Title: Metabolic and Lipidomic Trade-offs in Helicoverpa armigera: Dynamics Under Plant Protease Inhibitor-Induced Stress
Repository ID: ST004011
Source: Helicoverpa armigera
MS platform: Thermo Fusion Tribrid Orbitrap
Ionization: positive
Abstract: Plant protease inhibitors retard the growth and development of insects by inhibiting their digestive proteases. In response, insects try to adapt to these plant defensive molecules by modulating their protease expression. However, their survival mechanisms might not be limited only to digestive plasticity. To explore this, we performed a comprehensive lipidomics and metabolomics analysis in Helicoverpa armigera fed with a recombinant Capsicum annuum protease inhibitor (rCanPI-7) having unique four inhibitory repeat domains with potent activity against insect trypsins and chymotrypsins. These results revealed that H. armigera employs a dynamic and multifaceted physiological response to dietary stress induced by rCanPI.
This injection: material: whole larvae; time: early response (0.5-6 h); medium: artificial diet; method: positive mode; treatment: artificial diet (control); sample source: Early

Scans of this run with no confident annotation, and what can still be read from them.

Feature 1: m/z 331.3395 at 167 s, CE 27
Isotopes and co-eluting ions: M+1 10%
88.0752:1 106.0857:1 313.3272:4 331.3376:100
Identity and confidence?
Composition C20H44NO2+; not identified further. The selected precursor is its M+1 isotope peak.

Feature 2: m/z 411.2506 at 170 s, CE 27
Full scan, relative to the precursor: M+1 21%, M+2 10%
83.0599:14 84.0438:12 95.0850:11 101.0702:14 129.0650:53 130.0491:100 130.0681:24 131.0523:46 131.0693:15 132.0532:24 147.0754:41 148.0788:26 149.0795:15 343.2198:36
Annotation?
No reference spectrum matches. Formula: undetermined. Fragments with one fitting formula: 147.0754 C5H11N2O3+, 131.0693 C6H11O3+, 130.0491 C5H8NO3+, 129.0650 C5H9N2O2+, 101.0702 C4H9N2O+, 95.0850 C7H11+, 84.0438 C4H6NO+, 83.0599 C4H7N2+.

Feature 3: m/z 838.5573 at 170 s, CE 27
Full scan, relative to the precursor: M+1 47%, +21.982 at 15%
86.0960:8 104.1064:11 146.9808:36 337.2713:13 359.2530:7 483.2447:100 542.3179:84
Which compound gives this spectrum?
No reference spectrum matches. Formula: undetermined. Fragments with one fitting formula: 104.1064 C5H14NO+, 86.0960 C5H12N+.

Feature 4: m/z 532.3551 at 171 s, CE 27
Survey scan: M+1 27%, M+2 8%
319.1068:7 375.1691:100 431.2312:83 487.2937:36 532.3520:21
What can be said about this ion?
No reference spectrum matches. Formula candidates: C31H51NO4P+, score 0.82. The first would be C31H50NO4P as [M+H]+. If C31H51NO4P+: main product ions: 487.2937 C29H44O4P+, 431.2312 C25H36O4P+, 375.1691 C21H28O4P+, 319.1068 C17H20O4P+. Mass differences fit C2H7N to 487.2937.

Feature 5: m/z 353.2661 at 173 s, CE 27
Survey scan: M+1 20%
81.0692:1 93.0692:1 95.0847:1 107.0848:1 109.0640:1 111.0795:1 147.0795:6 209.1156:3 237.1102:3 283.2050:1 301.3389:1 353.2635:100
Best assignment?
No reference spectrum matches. Formula: undetermined. Fragments with one fitting formula: 111.0795 C7H11O+, 109.0640 C7H9O+, 107.0848 C8H11+, 95.0847 C7H11+, 93.0692 C7H9+, 81.0692 C6H9+.

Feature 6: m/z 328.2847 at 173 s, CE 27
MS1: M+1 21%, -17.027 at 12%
81.0693:32[C6H9+] 86.0594:32[C4H8NO+] 95.0851:44[C7H11+] 109.1004:21[C8H13+] 121.1003:20[C9H13+] 130.0854:36[C6H12NO2+] 262.2509:36[C18H32N+ loss of CH6O3] 280.2612:100[C18H34NO+ loss of CH4O2] 287.3115:25 292.2616:49[C19H34NO+ loss of 2 H2O] 298.2719:51[C18H36NO2+ loss of CH2O] 310.2716:71[C19H36NO2+ loss of H2O] 311.3119:80 328.2824:85[C19H38NO3+ precursor]
What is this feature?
Best ion formula, uncertain: C19H38NO3+. Confidence 0.90.

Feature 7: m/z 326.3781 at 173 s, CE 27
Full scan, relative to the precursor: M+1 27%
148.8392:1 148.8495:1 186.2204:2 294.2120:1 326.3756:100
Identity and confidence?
Didecyl-dimethylammonium, CCCCCCCCCC[N+](C)(C)CCCCCCCCCC or a close isomer (C22H48N, [M]+).

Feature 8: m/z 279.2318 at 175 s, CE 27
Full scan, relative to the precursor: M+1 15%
81.0694:81[C6H9+] 93.0694:27[C7H9+] 95.0850:83[C7H11+] 99.0799:19[C6H11O+] 107.0850:29[C8H11+] 109.1006:47[C8H13+] 121.1004:26[C9H13+] 123.1161:30[C9H15+] 135.1160:40[C10H15+] 147.1158:26[C11H15+] 149.0223:100 153.1263:23[C10H17O+] 261.2197:20[C18H29O+ loss of H2O] 279.2296:42[C18H31O2+ precursor]
What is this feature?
Composition C18H31O2+; not identified further. May be an in-source fragment. Confidence 1.00.
